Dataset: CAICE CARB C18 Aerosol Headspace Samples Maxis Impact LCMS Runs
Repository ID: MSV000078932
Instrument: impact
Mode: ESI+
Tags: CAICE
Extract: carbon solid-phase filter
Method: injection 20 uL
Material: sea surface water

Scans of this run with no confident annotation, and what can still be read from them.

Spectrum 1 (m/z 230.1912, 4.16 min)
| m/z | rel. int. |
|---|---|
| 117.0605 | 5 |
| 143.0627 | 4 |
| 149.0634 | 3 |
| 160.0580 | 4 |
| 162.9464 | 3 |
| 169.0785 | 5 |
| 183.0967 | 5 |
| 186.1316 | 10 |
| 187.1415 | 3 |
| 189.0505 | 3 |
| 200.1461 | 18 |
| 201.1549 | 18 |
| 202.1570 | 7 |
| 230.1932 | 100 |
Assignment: Best ion formula, uncertain: C16H24N+. A better scan would help confirm this.

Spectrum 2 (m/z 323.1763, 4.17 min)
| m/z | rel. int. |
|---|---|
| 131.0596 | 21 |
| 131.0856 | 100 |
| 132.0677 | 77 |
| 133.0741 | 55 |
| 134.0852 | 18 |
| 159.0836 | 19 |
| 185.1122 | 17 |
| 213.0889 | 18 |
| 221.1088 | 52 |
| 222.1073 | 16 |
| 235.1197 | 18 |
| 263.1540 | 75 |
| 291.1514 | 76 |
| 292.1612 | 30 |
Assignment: Neutral losses: CH4O to 291.1514, C2H4O2 to 263.1540.

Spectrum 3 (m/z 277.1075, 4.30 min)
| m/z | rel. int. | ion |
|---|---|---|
| 105.0344 | 100 | C7H5O+ loss of C8H12O4 |
| 111.0436 | 12 | C6H7O2+ loss of C9H10O3 |
| 123.1226 | 11 |  |
| 134.8892 | 10 |  |
| 145.0664 | 15 | C10H9O+ loss of C5H8O4 |
| 151.1220 | 10 |  |
| 161.1042 | 15 |  |
| 173.0601 | 97 | C11H9O2+ loss of C4H8O3 |
| 174.0659 | 18 |  |
| 185.0961 | 16 | C13H13O+ loss of C2H4O4 |
| 185.1448 | 10 |  |
| 200.1369 | 12 |  |
| 203.1095 | 18 |  |
| 231.1029 | 24 | C14H15O3+ loss of CH2O2 |
Assignment: Best ion formula, uncertain: C15H17O5+.

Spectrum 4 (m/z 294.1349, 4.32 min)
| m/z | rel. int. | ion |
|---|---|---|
| 105.0327 | 100 | C7H5O+ loss of C8H15NO4 |
| 106.0367 | 8 |  |
| 109.0640 | 4 | C7H9O+ loss of C8H11NO4 |
| 111.0432 | 8 | C6H7O2+ loss of C9H13NO3 |
| 112.0468 | 6 |  |
| 161.0949 | 12 | C11H13O+ loss of C4H7NO4 |
| 173.0599 | 90 | C11H9O2+ loss of C4H11NO3 |
| 174.0633 | 11 |  |
| 185.0967 | 10 | C13H13O+ loss of C2H7NO4 |
| 203.1080 | 35 | C13H15O2+ loss of C2H5NO3 |
| 204.1100 | 5 |  |
| 231.1022 | 51 | C14H15O3+ loss of CH5NO2 |
| 232.1036 | 9 |  |
| 277.1077 | 7 | C15H17O5+ loss of NH3 |
Assignment: Best ion formula, uncertain: C15H20NO5+.

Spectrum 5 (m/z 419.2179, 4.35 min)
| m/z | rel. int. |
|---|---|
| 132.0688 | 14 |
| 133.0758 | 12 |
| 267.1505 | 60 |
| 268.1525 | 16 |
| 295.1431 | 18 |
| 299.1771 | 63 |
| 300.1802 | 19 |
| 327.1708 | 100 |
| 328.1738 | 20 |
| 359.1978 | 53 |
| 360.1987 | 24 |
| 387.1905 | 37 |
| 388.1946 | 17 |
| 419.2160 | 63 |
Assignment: Neutral losses: CH4O to 387.1905, C2H4O2 to 359.1978.

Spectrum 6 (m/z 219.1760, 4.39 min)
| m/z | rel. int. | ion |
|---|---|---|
| 119.0856 | 31 | C9H11+ loss of C6H12O |
| 121.0998 | 17 | C9H13+ loss of C6H10O |
| 133.1011 | 26 | C10H13+ loss of C5H10O |
| 145.1025 | 14 | C11H13+ loss of C4H10O |
| 147.0795 | 17 | C10H11O+ loss of C5H12 |
| 147.1194 | 13 |  |
| 161.0971 | 15 | C11H13O+ loss of C4H10 |
| 161.1329 | 16 | C12H17+ loss of C3H6O |
| 173.0953 | 14 |  |
| 185.1305 | 13 | C14H17+ loss of CH6O |
| 188.1196 | 19 |  |
| 203.1431 | 100 | C14H19O+ loss of CH4 |
| 204.1478 | 19 |  |
| 219.1753 | 67 | C15H23O+ (precursor) |
Assignment: Composition C15H23O+; not identified further. A better scan would help confirm this.
Chance of each structure for C15H24O2 [M+H-H2O]+: 3,5-Di-tert-butyl-4-hydroxybenzyl alcohol, CC(C)(C)c1cc(CO)cc(C(C)(C)C)c1O: 14%; none of these: 86%

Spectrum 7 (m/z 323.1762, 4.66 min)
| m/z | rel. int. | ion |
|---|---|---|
| 131.0602 | 17 | C8H7N2+ loss of C12H16O2 |
| 131.0868 | 15 | C10H11+ loss of C10H12N2O2 |
| 132.0657 | 16 |  |
| 145.0998 | 9 | C11H13+ loss of C9H10N2O2 |
| 159.0785 | 10 |  |
| 171.0933 | 10 | C11H11N2+ loss of C9H12O2 |
| 172.1058 | 16 |  |
| 185.1081 | 10 | C12H13N2+ loss of C8H10O2 |
| 199.1266 | 9 |  |
| 263.1547 | 100 | C18H19N2+ loss of C2H4O2 |
| 264.1573 | 20 |  |
| 291.1513 | 87 | C19H19N2O+ loss of CH4O |
| 292.1511 | 28 |  |
| 323.1763 | 42 | C20H23N2O2+ (precursor) |
Assignment: Best ion formula, uncertain: C20H23N2O2+.

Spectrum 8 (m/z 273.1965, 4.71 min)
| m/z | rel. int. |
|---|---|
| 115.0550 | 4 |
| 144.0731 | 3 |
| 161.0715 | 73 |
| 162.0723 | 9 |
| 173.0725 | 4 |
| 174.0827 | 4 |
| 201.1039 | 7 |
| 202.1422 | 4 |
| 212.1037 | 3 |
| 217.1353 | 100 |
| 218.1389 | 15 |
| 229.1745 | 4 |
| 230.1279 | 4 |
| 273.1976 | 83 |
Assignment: Tentative formulas, best first: C17H25N2O+, score 0.25. Neutral losses: C4H8 to 217.1353.

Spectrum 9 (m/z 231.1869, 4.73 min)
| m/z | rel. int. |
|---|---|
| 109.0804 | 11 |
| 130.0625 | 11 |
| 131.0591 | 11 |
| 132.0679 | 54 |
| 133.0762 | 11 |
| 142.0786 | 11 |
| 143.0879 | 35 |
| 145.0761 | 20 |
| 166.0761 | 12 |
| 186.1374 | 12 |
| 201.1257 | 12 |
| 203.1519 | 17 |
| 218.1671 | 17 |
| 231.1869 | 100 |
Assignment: Composition C15H23N2+; not identified further. A better scan would help confirm this.

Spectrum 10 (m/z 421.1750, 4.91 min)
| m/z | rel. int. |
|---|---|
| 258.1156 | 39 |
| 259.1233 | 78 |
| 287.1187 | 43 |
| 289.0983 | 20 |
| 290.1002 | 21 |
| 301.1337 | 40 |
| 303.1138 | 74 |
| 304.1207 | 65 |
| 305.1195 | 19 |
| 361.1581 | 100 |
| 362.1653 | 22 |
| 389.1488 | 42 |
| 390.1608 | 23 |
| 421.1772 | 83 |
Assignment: Neutral losses: CH4O to 389.1488, C2H4O2 to 361.1581, C6H10O5 to 259.1233.

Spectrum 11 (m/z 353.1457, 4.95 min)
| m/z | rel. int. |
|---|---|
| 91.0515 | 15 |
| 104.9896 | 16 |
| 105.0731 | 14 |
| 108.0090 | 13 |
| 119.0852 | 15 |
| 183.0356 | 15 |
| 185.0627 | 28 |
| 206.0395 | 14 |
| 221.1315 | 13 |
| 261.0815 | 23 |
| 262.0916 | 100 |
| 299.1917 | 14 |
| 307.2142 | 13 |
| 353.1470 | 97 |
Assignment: [M]+ of C25H22P; best candidate, uncertain: Benzyltriphenylphosphonium, c1ccc(C[P+](c2ccccc2)(c2ccccc2)c2ccccc2)cc1.

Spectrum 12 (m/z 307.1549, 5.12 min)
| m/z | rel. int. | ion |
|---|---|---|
| 105.0334 | 33 | C7H5O+ |
| 143.0848 | 56 | C11H11+ loss of C6H12O5 |
| 155.0873 | 36 | C12H11+ loss of C5H12O5 |
| 167.0899 | 22 | C6H15O5+ loss of C11H8 |
| 171.0802 | 30 | C12H11O+ loss of C5H12O4 |
| 173.0615 | 38 | C11H9O2+ loss of C6H14O3 |
| 173.1301 | 33 |  |
| 183.1175 | 40 | C14H15+ loss of C3H8O5 |
| 185.1314 | 28 | C14H17+ loss of C3H6O5 |
| 187.1155 | 21 |  |
| 201.1264 | 40 | C14H17O+ loss of C3H6O4 |
| 211.1130 | 100 | C15H15O+ loss of C2H8O4 |
| 212.1199 | 25 |  |
| 229.1249 | 43 | C15H17O2+ loss of C2H6O3 |
Assignment: C17H23O5+; most likely C17H22O5 as [M+H]+. No structure assigned.

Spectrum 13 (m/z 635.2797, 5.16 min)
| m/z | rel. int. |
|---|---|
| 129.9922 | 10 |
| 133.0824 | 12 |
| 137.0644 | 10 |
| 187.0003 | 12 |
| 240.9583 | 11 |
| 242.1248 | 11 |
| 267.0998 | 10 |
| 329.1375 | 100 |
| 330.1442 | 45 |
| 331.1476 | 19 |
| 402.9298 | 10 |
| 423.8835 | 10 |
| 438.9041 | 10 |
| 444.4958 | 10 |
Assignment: Best ion formula, uncertain: C34H44NaO10+.

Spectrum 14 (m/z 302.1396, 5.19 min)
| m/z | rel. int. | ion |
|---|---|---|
| 155.0867 | 23 | C12H11+ loss of C5H9NO4 |
| 172.1138 | 23 | C12H14N+ loss of C5H6O4 |
| 179.0866 | 18 | C14H11+ loss of C3H9NO4 |
| 185.0853 | 23 |  |
| 198.0938 | 62 |  |
| 198.1261 | 38 | C14H16N+ loss of C3H4O4 |
| 199.0992 | 18 |  |
| 200.1081 | 84 | C13H14NO+ loss of C4H6O3 |
| 209.0858 | 29 |  |
| 214.1235 | 37 | C14H16NO+ loss of C3H4O3 |
| 224.1085 | 90 | C15H14NO+ loss of C2H6O3 |
| 225.1115 | 23 |  |
| 242.1175 | 100 | C15H16NO2+ loss of C2H4O2 |
| 252.1047 | 23 | C16H14NO2+ loss of CH6O2 |
Assignment: Best ion formula, uncertain: C17H20NO4+.
Chance of each structure for C17H19NO4 [M+H]+: 2-(1,8-diethyl-4-oxo-9H-pyrano[3,4-b]indol-1-yl)acetic acid, CCc1cccc2c3c([nH]c12)C(CC)(CC(=O)O)OCC3=O: 14%; Noroxycodone, COc1ccc2c3c1OC1C(=O)CCC4(O)C(C2)NCCC314: 8%; none of these: 78%

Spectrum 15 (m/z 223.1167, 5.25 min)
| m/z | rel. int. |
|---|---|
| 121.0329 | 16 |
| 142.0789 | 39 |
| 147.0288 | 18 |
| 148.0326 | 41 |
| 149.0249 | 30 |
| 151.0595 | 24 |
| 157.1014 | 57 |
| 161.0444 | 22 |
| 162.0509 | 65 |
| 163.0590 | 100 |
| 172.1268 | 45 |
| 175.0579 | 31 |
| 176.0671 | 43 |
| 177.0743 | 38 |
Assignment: Tentative formulas, best first: C13H19OS+, score 0.10. Neutral losses: C2H6O to 177.0743.

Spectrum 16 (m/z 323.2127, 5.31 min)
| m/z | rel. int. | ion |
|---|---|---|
| 105.0345 | 2 | C7H5O+ |
| 156.0896 | 2 |  |
| 183.1129 | 4 |  |
| 187.0739 | 2 |  |
| 196.0933 | 2 |  |
| 211.0878 | 3 | C13H11N2O+ loss of C8H16 |
| 224.0922 | 3 |  |
| 238.1102 | 5 |  |
| 252.1196 | 2 |  |
| 267.1491 | 14 | C17H19N2O+ loss of C4H8 |
| 268.1515 | 4 |  |
| 293.1672 | 4 | C19H21N2O+ loss of C2H6 |
| 307.1797 | 5 | C20H23N2O+ loss of CH4 |
| 323.2119 | 100 | C21H27N2O+ (precursor) |
Assignment: C21H27N2O+; most likely C21H26N2O as [M+H]+. No structure assigned. A better scan would help confirm this.

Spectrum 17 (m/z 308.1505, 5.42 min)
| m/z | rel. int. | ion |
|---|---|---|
| 105.0333 | 88 | C7H5O+ |
| 106.0362 | 9 |  |
| 111.0452 | 8 | C6H7O2+ loss of C10H15NO3 |
| 161.0971 | 7 | C11H13O+ loss of C5H9NO4 |
| 173.0609 | 100 | C11H9O2+ loss of C5H13NO3 |
| 174.0640 | 10 |  |
| 185.0973 | 20 | C13H13O+ loss of C3H9NO4 |
| 203.1078 | 45 | C13H15O2+ loss of C3H7NO3 |
| 204.1105 | 7 |  |
| 231.1034 | 71 | C14H15O3+ loss of C2H7NO2 |
| 232.1081 | 10 |  |
| 233.1083 | 8 |  |
| 245.1110 | 5 |  |
| 291.1219 | 6 | C16H19O5+ loss of NH3 |
Assignment: Best ion formula, uncertain: C16H22NO5+.

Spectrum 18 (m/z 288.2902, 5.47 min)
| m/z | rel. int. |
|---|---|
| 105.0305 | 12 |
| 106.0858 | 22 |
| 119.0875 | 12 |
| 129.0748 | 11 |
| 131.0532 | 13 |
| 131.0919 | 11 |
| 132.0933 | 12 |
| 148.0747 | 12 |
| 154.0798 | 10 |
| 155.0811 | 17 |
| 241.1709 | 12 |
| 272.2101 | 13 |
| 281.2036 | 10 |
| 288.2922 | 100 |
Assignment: Composition C17H38NO2+; not identified further. A better scan would help confirm this. Some main peaks are unassigned, so the spectrum may be mixed.

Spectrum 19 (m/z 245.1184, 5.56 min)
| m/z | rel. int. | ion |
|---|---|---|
| 115.0521 | 13 |  |
| 128.0608 | 11 |  |
| 129.0685 | 34 | C10H9+ loss of C5H8O3 |
| 141.0691 | 12 | C11H9+ loss of C4H8O3 |
| 142.0782 | 21 |  |
| 143.0830 | 17 |  |
| 152.0652 | 21 |  |
| 153.0670 | 22 |  |
| 155.0836 | 11 |  |
| 157.0635 | 11 | C11H9O+ loss of C4H8O2 |
| 157.1020 | 100 | C12H13+ loss of C3H4O3 |
| 166.0794 | 14 |  |
| 171.0840 | 17 |  |
| 185.0981 | 31 | C13H13O+ loss of C2H4O2 |
Assignment: Best ion formula, uncertain: C15H17O3+.

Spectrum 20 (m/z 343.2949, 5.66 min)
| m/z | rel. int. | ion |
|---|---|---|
| 99.0750 | 5 |  |
| 104.9918 | 10 |  |
| 146.0707 | 6 |  |
| 147.1205 | 7 |  |
| 149.1292 | 6 | C6H17N2O2+ loss of C13H22O |
| 167.0257 | 5 |  |
| 171.0885 | 7 |  |
| 174.0812 | 8 |  |
| 183.1755 | 13 | C12H23O+ loss of C7H16N2O2 |
| 187.0603 | 6 |  |
| 213.0168 | 6 |  |
| 240.2347 | 100 | C15H30NO+ loss of C4H9NO2 |
| 241.2419 | 12 |  |
| 298.1544 | 5 |  |
Assignment: Best ion formula, uncertain: C19H39N2O3+. Likely class: Carboxylic acids and derivatives.

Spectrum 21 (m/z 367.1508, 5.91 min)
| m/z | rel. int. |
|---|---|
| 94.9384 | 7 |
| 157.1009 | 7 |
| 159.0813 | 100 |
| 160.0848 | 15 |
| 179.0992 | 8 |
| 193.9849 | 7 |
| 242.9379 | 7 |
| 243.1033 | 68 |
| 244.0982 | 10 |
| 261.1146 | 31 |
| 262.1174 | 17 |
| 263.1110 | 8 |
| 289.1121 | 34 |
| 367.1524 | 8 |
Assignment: Tentative formulas, best first: C14H27N2O7S+, score 0.08.

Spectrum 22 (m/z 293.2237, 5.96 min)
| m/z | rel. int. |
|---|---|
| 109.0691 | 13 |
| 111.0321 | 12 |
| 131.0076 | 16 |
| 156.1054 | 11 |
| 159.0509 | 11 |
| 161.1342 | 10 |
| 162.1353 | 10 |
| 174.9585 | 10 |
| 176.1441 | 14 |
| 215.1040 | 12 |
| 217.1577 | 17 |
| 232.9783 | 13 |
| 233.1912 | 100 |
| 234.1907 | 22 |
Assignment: Tentative formulas, best first: C17H29N2O2+, score 0.09.

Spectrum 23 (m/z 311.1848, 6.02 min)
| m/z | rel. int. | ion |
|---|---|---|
| 107.0516 | 11 |  |
| 109.0224 | 11 |  |
| 111.0426 | 28 | C6H7O2+ |
| 121.0989 | 11 |  |
| 125.0966 | 10 | C8H13O+ loss of C9H14O4 |
| 135.0428 | 11 | C8H7O2+ loss of C9H20O3 |
| 148.1690 | 13 |  |
| 153.0546 | 33 | C8H9O3+ loss of C9H18O2 |
| 173.8765 | 11 |  |
| 209.1192 | 100 | C12H17O3+ loss of C5H10O2 |
| 210.1218 | 16 |  |
| 219.0976 | 11 |  |
| 237.1139 | 15 | C13H17O4+ loss of C4H10O |
| 293.1691 | 11 |  |
Assignment: Best ion formula, uncertain: C17H27O5+.

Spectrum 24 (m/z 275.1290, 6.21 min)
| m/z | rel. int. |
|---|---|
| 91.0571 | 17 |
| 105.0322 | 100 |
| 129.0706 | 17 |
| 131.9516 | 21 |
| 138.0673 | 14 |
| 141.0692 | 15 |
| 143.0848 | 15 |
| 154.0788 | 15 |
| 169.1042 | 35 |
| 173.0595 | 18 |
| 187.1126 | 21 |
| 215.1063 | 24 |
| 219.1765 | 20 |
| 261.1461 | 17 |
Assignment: Best ion formula, uncertain: C16H19O4+. Some main peaks are unassigned, so the spectrum may be mixed.

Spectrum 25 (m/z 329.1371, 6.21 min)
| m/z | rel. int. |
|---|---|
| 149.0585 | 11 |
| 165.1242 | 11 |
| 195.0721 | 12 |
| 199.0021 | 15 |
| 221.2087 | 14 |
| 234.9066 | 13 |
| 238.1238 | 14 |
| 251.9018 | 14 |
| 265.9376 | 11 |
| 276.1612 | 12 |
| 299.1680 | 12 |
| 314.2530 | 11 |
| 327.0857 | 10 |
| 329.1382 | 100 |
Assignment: Composition C17H22NaO5+; not identified further. Another ion of the same compound would help confirm this.

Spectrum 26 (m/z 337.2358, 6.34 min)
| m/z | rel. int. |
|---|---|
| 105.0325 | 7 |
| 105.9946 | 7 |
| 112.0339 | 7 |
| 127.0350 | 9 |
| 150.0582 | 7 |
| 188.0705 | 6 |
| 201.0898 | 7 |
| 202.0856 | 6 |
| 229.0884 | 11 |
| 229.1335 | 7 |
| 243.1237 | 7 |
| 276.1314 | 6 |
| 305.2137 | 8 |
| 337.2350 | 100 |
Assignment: Best ion formula, uncertain: C18H34NaO4+. Another ion of the same compound would help confirm this.

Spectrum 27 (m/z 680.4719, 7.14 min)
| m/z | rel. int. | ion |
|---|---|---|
| 129.9876 | 15 |  |
| 273.6949 | 15 |  |
| 311.1270 | 15 |  |
| 439.2007 | 18 | C26H32O4P+ |
| 495.2686 | 51 | C30H40O4P+ loss of C12H27N |
| 496.2703 | 20 |  |
| 497.2760 | 17 | C30H42O4P+ loss of C12H25N |
| 551.3312 | 100 | C34H48O4P+ loss of C8H19N |
| 552.3298 | 28 | C33H47NO4P+ loss of C9H20 |
| 607.3887 | 46 | C38H56O4P+ loss of C4H11N |
| 608.3969 | 31 |  |
| 663.4491 | 53 | C42H64O4P+ loss of NH3 |
| 664.4793 | 19 |  |
| 664.7060 | 15 |  |
Assignment: Best ion formula, uncertain: C42H67NO4P+. A better scan would help confirm this.

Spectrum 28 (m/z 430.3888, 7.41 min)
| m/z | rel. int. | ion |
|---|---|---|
| 119.0073 | 8 |  |
| 119.0637 | 9 |  |
| 137.0878 | 7 |  |
| 159.0661 | 10 | C7H11O4+ |
| 186.8917 | 8 |  |
| 187.0019 | 8 |  |
| 210.1994 | 8 |  |
| 235.9503 | 8 |  |
| 279.2030 | 8 |  |
| 311.1936 | 9 |  |
| 311.2958 | 100 | C20H39O2+ loss of C5H13NO2 |
| 312.2992 | 31 |  |
| 341.2325 | 8 |  |
| 430.3893 | 33 | C25H52NO4+ (precursor) |
Assignment: Best ion formula, uncertain: C25H52NO4+. A better scan would help confirm this.

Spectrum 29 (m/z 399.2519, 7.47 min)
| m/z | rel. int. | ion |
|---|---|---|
| 46.9823 | 7 |  |
| 75.0495 | 7 |  |
| 98.9846 | 38 | H4O4P+ |
| 104.9938 | 8 |  |
| 125.0064 | 12 |  |
| 143.0119 | 27 |  |
| 151.0269 | 6 |  |
| 187.0439 | 8 |  |
| 199.0742 | 100 |  |
| 200.0726 | 7 |  |
| 231.1427 | 8 |  |
| 243.1035 | 13 |  |
| 280.2042 | 8 |  |
| 299.1612 | 38 | C12H28O6P+ loss of C6H12O |
Assignment: [M+H]+ of C18H39O7P; best candidate, uncertain: Tri(butoxyethyl)phosphate, CCCCOCCOP(=O)(OCCOCCCC)OCCOCCCC. Likely class: Organic phosphoric acids and derivatives.
Chance of each structure for C18H39O7P [M+H]+: Tri(butoxyethyl)phosphate, CCCCOCCOP(=O)(OCCOCCCC)OCCOCCCC: 63%; tris[1-(2-methylpropoxy)ethyl] phosphate, CC(C)COC(C)OP(=O)(OC(C)OCC(C)C)OC(C)OCC(C)C: 3%; none of these: 34%
